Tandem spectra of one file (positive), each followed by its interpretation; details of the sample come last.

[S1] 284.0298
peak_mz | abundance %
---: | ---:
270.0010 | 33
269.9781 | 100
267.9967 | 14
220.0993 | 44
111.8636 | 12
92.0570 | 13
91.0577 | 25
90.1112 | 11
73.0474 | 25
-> Reads as inorganic or metal-containing ion. A better scan would help confirm this. Estimated probability 0.78. tR 925 s.

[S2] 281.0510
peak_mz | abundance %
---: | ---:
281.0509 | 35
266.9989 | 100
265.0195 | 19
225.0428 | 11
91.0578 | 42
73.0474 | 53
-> Reads as siloxane background ion. Estimated probability 0.95. tR 935 s.

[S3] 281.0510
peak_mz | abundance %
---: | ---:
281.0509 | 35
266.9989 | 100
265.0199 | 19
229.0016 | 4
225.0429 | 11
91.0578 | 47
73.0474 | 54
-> Reads as siloxane background ion. Estimated probability 0.95. tR 930 s.

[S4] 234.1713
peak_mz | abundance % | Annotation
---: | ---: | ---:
234.1708 | 18 | C12H20N5+ precursor
227.0214 | 39 | 
211.0271 | 17 | 
179.0927 | 8 | 
178.1093 | 37 | C8H12N5+ (C4H8 lost)
161.0823 | 100 | C8H9N4+ (C4H11N lost)
137.0823 | 77 | C6H9N4+ (C6H11N lost)
95.0608 | 19 | C5H7N2+ (C7H13N3 lost)
57.0705 | 27 | C4H9+ (C8H11N5 lost)
-> C12H20N5+; most likely C12H19N5 as [M+H]+. No structure assigned. Estimated probability 0.75. tR 932 s.

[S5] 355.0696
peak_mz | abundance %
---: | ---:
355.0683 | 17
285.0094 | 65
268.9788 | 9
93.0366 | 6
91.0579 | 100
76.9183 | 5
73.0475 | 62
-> Reads as siloxane background ion. Estimated probability 0.95. tR 929 s.

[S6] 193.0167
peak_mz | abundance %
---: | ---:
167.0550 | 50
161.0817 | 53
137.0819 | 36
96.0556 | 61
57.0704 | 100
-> Reads as siloxane background ion. A better scan would help confirm this. Estimated probability 0.93. tR 935 s.

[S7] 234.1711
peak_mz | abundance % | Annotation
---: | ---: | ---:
234.1701 | 17 | C12H20N5+ precursor
227.0227 | 32 | 
211.0267 | 19 | 
179.0923 | 7 | 
178.1091 | 31 | C8H12N5+ (C4H8 lost)
161.0823 | 100 | C8H9N4+ (C4H11N lost)
137.0823 | 68 | C6H9N4+ (C6H11N lost)
120.0558 | 12 | C6H6N3+ (C6H14N2 lost)
95.0604 | 15 | C5H7N2+ (C7H13N3 lost)
88.0224 | 6 | 
57.0704 | 22 | C4H9+ (C8H11N5 lost)
-> C12H20N5+; most likely C12H19N5 as [M+H]+. No structure assigned. Estimated probability 0.75. tR 937 s.

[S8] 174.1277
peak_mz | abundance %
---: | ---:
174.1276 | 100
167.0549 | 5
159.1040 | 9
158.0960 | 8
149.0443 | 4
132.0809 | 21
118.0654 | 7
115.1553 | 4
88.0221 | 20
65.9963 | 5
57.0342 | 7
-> Ion formula C12H16N+; adduct and structure open. A better scan would help confirm this. tR 936 s.

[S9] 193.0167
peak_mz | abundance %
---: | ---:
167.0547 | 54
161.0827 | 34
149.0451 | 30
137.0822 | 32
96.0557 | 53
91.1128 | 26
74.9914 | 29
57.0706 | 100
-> Likely magnesium adduct ion: MgC8H9O2S+. A better scan would help confirm this. Estimated probability 0.92. tR 940 s.

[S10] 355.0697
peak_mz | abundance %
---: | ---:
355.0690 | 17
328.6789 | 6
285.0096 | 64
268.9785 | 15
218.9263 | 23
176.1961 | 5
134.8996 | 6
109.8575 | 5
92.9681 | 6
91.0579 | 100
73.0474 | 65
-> Reads as siloxane background ion. Estimated probability 0.95. tR 940 s.

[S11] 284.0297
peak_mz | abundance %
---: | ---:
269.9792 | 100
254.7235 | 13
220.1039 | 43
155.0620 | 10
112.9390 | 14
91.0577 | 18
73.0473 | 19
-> Reads as inorganic or metal-containing ion. A better scan would help confirm this. Estimated probability 0.78. tR 930 s.

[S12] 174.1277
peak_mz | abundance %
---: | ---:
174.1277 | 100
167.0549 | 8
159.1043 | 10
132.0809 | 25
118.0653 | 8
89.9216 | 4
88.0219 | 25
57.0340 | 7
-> Tentatively 2,2,4-Trimethyl-1,2-dihydroquinoline, CC1=CC(C)(C)Nc2ccccc21 (C12H15N, [M+H]+). tR 930 s.

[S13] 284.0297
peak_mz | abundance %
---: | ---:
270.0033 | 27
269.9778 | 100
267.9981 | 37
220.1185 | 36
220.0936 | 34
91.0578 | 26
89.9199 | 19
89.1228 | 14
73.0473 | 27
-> Reads as inorganic or metal-containing ion. A better scan would help confirm this. Estimated probability 0.78. tR 936 s.

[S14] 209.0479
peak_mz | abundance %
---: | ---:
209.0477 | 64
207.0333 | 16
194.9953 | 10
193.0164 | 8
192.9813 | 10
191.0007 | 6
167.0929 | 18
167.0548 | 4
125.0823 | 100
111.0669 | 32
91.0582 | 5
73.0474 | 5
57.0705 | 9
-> Low-mass fragments fit 111.0669 C4H7N4+, 57.0705 C4H9+. tR 938 s.

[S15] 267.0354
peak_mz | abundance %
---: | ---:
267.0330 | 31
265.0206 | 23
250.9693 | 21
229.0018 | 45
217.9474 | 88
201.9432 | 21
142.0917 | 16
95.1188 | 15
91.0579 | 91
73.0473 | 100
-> Likely iron adduct ion: FeC8H19O4S+. A better scan would help confirm this. Estimated probability 0.83. tR 938 s.

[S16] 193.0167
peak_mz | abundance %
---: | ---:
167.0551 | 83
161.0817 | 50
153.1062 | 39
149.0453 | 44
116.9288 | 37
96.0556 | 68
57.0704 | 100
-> Reads as siloxane background ion. A better scan would help confirm this. Estimated probability 0.93. tR 929 s.

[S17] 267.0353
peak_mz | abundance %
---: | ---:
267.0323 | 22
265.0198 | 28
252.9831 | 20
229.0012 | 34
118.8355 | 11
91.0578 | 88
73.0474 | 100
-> Likely iron adduct ion: FeC8H19O4S+. A better scan would help confirm this. Estimated probability 0.83. tR 928 s.

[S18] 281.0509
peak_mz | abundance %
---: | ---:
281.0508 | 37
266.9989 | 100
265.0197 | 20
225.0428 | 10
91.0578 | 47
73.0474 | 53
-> Reads as siloxane background ion. Estimated probability 0.95. tR 924 s.

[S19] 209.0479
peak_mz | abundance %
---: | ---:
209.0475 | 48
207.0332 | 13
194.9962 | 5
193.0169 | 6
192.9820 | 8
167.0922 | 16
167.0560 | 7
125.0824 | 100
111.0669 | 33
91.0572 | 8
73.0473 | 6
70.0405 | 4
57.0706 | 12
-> Low-mass fragments fit 111.0669 C4H7N4+. tR 932 s.

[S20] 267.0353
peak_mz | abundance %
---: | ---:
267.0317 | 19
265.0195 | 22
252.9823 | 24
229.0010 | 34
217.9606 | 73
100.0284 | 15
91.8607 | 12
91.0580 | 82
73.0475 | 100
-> Likely iron adduct ion: FeC8H19O4S+. A better scan would help confirm this. Estimated probability 0.83. tR 933 s.

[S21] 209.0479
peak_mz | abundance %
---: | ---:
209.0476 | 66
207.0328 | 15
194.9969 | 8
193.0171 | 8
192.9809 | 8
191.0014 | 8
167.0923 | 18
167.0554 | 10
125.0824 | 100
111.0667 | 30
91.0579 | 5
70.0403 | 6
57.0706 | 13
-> Low-mass fragments fit 111.0667 C4H7N4+, 70.0403 C2H4N3+. tR 927 s.

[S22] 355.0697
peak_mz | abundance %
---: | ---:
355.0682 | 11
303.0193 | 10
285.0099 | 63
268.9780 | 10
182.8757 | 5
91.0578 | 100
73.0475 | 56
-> Reads as siloxane background ion. Estimated probability 0.95. tR 934 s.

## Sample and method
Source given for the study: environmental samples
Instrument: Q Exactive
Run details: method: LC-MS/MS positive mode, Q Exactive; setting: CTD cast seawater; material: seawater dissolved organic matter (PPL extract)
Data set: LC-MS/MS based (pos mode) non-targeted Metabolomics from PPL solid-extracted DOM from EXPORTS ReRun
Tags: dom, EXPORTS, Marine Metabolomics
Repository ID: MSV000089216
